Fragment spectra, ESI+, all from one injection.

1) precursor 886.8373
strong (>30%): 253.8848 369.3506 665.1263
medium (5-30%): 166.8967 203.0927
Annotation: Tentative composition C61H108NO2+.

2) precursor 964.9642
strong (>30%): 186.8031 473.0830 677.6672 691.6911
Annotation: Tentative composition C62H126NO5+.

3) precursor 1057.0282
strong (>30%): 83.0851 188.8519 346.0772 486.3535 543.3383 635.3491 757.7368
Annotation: Tentative composition C69H134NO5+.

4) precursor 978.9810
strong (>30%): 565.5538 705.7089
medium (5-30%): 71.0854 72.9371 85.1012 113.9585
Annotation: No formula scored well. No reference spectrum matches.

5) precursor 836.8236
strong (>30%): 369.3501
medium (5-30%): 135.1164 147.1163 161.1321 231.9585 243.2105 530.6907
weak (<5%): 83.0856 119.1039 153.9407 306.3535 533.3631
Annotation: No formula scored well. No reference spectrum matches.

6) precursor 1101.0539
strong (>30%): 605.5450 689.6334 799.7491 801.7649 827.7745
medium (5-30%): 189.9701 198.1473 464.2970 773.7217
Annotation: Tentative composition C71H138NO6+.

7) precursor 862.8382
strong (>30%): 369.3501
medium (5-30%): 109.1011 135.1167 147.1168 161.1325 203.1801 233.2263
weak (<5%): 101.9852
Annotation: No formula scored well. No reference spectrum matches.

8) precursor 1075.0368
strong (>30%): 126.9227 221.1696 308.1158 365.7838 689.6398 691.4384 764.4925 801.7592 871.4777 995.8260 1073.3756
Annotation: Tentative composition C69H136NO6+.

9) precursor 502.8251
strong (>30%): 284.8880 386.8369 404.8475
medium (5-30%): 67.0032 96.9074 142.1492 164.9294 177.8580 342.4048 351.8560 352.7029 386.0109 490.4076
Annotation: Reads as inorganic or metal-containing ion.

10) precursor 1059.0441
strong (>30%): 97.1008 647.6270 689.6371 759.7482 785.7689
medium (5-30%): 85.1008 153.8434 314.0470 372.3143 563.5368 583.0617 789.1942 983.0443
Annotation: No formula scored well. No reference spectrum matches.

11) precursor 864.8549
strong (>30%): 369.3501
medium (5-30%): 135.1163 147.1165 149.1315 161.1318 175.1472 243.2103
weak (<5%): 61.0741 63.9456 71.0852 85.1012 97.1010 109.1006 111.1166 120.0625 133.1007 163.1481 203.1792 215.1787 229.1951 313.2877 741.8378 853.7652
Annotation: Tentative composition C59H110NO2+.

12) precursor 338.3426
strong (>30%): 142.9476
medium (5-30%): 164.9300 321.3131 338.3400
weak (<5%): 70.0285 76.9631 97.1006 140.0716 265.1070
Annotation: Tentative composition C22H44NO+. Some main peaks are unassigned, so the spectrum may be mixed.

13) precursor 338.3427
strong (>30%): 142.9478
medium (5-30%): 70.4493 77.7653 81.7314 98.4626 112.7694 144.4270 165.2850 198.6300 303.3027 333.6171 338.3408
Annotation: Tentative composition C22H44NO+. Some main peaks are unassigned, so the spectrum may be mixed.

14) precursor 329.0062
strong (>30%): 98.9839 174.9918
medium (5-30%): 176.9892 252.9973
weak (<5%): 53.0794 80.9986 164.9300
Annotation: Tentative composition C9H19Cl3O4P+. The selected precursor is its M+2 isotope peak.

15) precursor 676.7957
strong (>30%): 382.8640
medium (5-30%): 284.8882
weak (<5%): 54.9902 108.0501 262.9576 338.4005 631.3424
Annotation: Reads as inorganic or metal-containing ion.

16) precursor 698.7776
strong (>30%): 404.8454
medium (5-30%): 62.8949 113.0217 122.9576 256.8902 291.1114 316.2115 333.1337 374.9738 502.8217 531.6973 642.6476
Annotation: Reads as inorganic or metal-containing ion.

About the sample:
Species: Homo sapiens
Acquired on: Thermo Q Exactive Orbitrap
This injection: genotype: empty vector control; extract: butanol-methanol 1:1; material: prostate cancer cells; strain: CWR22res; chromatography: Reversed phase; Acquity CSH C18 (100 x 2.1mm, 1.7um); condition: CWR22res_EV
Data set: THEM6-mediated lipid remodelling sustains stress resistance in cancer (Part 3)
Accession: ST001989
